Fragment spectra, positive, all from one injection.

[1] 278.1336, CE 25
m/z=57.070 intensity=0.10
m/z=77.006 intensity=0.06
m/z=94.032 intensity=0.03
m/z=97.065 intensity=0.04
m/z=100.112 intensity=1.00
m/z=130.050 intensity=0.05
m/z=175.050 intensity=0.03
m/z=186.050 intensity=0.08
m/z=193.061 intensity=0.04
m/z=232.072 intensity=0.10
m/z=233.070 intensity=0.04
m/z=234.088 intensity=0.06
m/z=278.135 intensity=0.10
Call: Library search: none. No formula scored well. Fragments with one fitting formula: 100.112 C6H14N+, 57.070 C4H9+.

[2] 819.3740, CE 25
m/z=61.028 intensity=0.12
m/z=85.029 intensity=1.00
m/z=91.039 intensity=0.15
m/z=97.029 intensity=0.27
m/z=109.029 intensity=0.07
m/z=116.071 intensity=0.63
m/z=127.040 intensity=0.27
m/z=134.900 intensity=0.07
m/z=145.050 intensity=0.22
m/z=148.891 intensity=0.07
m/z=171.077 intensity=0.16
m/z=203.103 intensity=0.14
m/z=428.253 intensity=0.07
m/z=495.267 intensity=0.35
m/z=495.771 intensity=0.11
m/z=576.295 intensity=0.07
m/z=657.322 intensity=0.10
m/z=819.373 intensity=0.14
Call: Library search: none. No formula scored well. Mass differences fit C12H20O10 to 495.267. Fragments with one fitting formula: 145.050 C6H9O4+, 127.040 C6H7O3+, 116.071 C5H10NO2+, 97.029 C5H5O2+, 85.029 C4H5O2+.

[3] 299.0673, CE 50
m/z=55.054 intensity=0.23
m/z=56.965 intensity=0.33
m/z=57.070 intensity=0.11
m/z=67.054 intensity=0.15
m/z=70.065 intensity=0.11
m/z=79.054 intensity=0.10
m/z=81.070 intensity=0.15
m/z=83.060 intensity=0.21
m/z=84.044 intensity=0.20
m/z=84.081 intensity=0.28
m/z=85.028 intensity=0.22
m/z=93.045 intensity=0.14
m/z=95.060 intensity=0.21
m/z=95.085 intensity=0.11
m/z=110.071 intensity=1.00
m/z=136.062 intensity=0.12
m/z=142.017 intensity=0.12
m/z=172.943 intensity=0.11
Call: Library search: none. No formula scored well. Fragments with one fitting formula: 110.071 C5H8N3+, 85.028 C4H5O2+, 84.081 C5H10N+, 83.060 C4H7N2+, 55.054 C4H7+. Often a marker: 110.071 (histidine immonium), 84.081 (lysine or pipecolate immonium); isomers are possible.

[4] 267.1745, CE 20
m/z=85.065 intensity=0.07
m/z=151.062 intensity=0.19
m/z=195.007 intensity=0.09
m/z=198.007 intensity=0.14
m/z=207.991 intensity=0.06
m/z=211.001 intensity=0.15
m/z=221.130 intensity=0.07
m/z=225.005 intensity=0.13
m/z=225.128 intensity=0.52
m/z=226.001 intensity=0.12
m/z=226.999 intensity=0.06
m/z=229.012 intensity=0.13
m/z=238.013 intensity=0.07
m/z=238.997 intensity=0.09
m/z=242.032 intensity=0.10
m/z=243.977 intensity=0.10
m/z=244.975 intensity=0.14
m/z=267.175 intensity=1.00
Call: Best ion formula, uncertain: C19H23O+.

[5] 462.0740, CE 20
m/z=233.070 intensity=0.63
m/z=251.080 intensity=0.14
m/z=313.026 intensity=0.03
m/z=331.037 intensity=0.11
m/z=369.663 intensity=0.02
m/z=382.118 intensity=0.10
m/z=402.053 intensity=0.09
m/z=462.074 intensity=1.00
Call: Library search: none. Candidate ion formulas, none certain: C17H21ClN3O8S+ 0.39. Mass differences fit C2H4O2 to 402.053, SO3 to 382.118.

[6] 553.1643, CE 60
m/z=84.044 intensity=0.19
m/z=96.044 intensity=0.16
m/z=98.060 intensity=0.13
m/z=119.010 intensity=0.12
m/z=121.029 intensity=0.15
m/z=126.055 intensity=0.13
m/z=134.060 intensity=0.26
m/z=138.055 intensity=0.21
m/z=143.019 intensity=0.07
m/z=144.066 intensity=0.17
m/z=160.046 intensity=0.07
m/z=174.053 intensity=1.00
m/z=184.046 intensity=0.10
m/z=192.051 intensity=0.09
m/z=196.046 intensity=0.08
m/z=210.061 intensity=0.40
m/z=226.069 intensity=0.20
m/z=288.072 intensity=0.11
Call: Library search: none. Candidate ion formulas, none certain: C28H29N2O8S+ 0.19. Fragments with one fitting formula: 144.066 C6H10NO3+, 138.055 C7H8NO2+, 98.060 C5H8NO+, 96.044 C5H6NO+, 84.044 C4H6NO+. Often a marker: 84.044 (glutamate or glutamine fragment); isomers are possible.

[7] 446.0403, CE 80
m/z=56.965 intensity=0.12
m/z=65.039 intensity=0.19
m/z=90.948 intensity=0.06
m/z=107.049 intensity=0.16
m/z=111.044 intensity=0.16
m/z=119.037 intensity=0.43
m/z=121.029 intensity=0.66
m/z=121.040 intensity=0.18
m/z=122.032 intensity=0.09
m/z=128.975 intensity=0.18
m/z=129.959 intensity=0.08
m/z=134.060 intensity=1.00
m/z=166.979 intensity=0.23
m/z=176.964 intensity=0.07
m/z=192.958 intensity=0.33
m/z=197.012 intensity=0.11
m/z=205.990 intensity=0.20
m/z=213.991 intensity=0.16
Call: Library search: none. No formula scored well. Fragments with one fitting formula: 111.044 C6H7O2+, 107.049 C7H7O+, 65.039 C5H5+.

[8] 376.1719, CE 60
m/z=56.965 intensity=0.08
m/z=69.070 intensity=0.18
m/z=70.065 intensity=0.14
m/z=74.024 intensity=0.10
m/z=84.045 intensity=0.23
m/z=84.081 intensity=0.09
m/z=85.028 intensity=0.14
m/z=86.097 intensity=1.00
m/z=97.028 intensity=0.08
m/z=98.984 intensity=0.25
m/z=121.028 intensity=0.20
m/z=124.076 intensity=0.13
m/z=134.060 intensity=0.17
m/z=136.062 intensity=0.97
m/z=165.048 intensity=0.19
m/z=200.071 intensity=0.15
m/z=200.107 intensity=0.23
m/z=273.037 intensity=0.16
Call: Best ion formula, uncertain: C15H26N3O8+. The call may need more than this one scan.
Candidates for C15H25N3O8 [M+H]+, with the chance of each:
  Val-Glu-Glu, CC(C)C(N)C(=O)NC(CCC(=O)O)C(=O)NC(CCC(=O)O)C(=O)O, p=0.10
  not listed, p=0.90

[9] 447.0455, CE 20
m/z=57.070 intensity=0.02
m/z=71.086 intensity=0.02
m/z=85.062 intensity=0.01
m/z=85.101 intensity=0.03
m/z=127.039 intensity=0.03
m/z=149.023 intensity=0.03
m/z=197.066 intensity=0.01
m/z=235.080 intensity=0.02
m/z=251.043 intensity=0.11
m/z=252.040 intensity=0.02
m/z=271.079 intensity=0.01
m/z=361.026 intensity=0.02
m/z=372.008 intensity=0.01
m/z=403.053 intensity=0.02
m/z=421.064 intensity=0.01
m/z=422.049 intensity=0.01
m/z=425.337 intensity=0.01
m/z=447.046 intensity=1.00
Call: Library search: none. No formula scored well. Fragments with one fitting formula: 127.039 C6H7O3+, 85.101 C6H13+, 71.086 C5H11+, 57.070 C4H9+.

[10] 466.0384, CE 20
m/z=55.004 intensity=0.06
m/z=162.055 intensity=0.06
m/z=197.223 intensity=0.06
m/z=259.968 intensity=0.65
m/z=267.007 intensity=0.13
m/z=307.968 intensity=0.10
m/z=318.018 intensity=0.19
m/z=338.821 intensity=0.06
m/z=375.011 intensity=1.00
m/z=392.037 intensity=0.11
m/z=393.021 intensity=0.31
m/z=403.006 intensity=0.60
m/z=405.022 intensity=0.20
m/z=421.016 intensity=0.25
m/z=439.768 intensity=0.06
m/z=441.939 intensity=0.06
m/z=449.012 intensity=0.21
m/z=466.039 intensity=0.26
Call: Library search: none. Candidate ion formulas, none certain: C18H16N3O8S2+ 0.46. Mass differences fit NH3 to 449.012, C2H2O3 to 392.037.

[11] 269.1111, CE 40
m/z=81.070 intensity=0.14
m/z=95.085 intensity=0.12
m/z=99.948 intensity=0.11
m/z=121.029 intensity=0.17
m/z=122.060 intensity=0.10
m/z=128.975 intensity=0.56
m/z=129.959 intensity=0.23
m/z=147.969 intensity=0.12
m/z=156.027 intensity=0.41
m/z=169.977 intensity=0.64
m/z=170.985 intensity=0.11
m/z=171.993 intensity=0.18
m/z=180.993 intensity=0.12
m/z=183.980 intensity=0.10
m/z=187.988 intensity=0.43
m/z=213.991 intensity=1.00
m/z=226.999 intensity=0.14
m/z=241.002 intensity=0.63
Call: The ion is C10H18N2NaO5+. A better scan would help confirm this. Much of the strong signal is not assigned to this ion.

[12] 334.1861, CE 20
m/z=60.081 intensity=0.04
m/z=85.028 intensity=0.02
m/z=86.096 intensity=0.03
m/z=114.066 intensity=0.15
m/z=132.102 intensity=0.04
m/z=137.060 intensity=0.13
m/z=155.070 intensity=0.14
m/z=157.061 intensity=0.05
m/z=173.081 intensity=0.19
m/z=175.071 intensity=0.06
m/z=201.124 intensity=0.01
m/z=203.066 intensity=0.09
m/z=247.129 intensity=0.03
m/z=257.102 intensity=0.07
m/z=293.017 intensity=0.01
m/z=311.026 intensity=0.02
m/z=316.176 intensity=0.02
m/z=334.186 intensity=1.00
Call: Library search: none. No formula scored well. Fragments with one fitting formula: 157.061 C6H9N2O3+, 155.070 C8H11O3+, 132.102 C6H14NO2+, 114.066 C4H8N3O+, 60.081 C3H10N+.

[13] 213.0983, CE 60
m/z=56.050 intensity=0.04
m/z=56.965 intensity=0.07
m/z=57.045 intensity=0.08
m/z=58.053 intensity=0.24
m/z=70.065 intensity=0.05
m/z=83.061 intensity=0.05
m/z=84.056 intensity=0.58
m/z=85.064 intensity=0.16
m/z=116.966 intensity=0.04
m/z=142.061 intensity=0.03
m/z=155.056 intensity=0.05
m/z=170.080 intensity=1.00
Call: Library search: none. Candidate ion formulas, none certain: C8H13N4O3+ 0.72. Top candidate: [M+H]+ of C8H12N4O3. Mass differences fit C5H7NO3 to 84.056. Fragments with one fitting formula: 84.056 C3H6N3+, 83.061 C4H7N2+, 70.065 C4H8N+, 57.045 C2H5N2+.

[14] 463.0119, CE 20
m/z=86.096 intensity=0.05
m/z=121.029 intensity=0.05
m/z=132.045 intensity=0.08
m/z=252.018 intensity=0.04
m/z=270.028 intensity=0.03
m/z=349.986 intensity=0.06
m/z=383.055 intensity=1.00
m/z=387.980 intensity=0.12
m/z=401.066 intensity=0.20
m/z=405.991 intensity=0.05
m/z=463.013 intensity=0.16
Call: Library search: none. Candidate ion formulas, none certain: C15H15N2O11S2+ 0.12. Mass differences fit C2H5NO2 to 387.980, SO3 to 383.055. Fragments with one fitting formula: 86.096 C5H12N+.

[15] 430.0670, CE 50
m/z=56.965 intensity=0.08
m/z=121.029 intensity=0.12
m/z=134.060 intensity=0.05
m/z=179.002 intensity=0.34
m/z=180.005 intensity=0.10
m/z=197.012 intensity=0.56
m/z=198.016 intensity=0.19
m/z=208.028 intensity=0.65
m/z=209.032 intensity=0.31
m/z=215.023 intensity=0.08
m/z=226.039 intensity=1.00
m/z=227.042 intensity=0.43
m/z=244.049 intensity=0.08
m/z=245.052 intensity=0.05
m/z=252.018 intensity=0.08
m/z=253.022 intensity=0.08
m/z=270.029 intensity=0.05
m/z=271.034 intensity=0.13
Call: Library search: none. No formula scored well.

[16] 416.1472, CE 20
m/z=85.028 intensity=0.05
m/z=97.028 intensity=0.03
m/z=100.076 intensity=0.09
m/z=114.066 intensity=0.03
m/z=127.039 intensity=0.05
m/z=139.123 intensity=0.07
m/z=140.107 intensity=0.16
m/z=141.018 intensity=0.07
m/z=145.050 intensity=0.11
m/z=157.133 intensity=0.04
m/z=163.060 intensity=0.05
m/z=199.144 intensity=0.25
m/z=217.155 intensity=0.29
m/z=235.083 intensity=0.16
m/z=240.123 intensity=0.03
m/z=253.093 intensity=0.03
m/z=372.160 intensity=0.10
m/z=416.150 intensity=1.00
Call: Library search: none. No formula scored well. Fragments with one fitting formula: 145.050 C6H9O4+, 140.107 C8H14NO+, 127.039 C6H7O3+, 100.076 C5H10NO+, 85.028 C4H5O2+.

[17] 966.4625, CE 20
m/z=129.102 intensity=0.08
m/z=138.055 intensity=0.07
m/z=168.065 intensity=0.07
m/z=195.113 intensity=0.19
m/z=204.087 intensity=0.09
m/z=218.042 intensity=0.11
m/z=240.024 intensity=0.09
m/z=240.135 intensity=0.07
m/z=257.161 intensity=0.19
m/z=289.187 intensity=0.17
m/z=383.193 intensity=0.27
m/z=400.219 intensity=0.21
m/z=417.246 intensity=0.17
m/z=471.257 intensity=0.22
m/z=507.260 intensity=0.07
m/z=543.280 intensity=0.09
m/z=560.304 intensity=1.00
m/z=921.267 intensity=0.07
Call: [M+H]+ of C39H67N9O19; probably (NAG)(NAM)-AqKAA, CC(=O)NC1C(OC2C(CO)OC(O)C(NC(C)=O)C2OC(C)C(=O)NC(C)C(=O)NC(CCC(=O)NC(CCCCN)C(=O)NC(C)C(=O)NC(C)C(=O)O)C(N)=O)OC(CO)C(O)C1O or a near isomer. Class: Carboxylic acids and derivatives.

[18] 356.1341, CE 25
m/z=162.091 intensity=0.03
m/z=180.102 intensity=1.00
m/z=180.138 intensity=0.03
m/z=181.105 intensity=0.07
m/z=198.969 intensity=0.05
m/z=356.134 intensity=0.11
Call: Best ion formula, uncertain: C16H22NO8+.

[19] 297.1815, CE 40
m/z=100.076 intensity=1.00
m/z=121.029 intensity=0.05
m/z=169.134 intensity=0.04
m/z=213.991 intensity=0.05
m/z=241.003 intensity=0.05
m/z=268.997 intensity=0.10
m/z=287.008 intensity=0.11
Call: Best ion formula, uncertain: C15H25N2O4+.

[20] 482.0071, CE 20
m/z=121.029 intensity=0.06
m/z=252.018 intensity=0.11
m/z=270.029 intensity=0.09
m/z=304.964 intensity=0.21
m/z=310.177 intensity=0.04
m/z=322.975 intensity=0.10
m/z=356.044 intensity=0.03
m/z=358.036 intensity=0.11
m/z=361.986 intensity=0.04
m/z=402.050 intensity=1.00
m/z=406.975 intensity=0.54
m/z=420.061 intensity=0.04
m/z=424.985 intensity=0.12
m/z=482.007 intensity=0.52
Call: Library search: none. No formula scored well. Mass differences fit C2H5NO2 to 406.975, SO3 to 402.050.

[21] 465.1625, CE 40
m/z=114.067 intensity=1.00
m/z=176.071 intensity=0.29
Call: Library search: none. Candidate ion formulas, none certain: C20H25N4O9+ 0.32. Fragments with one fitting formula: 114.067 C4H8N3O+.

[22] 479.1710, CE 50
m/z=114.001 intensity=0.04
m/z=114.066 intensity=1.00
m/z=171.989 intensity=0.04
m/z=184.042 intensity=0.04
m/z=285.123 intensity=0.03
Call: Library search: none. Candidate ion formulas, none certain: C20H27N6O6S+ 0.11. Fragments with one fitting formula: 114.066 C4H8N3O+.

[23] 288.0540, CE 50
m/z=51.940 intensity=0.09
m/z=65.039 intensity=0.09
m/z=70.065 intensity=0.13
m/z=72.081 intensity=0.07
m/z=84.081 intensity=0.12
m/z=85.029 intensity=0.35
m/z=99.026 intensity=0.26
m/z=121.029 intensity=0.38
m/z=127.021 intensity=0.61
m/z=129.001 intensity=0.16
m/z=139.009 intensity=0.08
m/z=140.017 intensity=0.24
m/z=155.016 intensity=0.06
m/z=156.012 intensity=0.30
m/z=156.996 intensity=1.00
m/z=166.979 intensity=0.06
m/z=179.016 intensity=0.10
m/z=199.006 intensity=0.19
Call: Peaks explained: 156.996 C6H5O3S+, 127.021 C6H7OS+. Ion C11H14NO6S+, likely [M+H]+ of C11H13NO6S; structure open.

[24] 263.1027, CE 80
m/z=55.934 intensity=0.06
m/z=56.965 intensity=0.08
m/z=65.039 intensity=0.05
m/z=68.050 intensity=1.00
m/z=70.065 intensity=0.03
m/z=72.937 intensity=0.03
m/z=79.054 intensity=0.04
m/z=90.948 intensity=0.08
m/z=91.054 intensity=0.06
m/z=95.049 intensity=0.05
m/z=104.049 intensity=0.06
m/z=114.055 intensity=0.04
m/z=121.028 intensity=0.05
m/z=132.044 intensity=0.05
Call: Best ion formula, uncertain: C13H15N2O4+.

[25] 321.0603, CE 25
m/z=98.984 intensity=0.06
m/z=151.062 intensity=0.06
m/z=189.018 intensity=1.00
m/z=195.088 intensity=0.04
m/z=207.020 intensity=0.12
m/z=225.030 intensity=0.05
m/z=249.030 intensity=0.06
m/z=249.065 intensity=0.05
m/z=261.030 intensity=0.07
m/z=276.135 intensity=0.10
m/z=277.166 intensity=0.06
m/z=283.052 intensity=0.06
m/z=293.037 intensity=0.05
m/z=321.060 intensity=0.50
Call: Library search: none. No formula scored well. Mass differences fit C5H8O4 to 189.018. Fragments with one fitting formula: 151.062 C6H7N4O+.

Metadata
Source given for the study: Homo sapiens
Title: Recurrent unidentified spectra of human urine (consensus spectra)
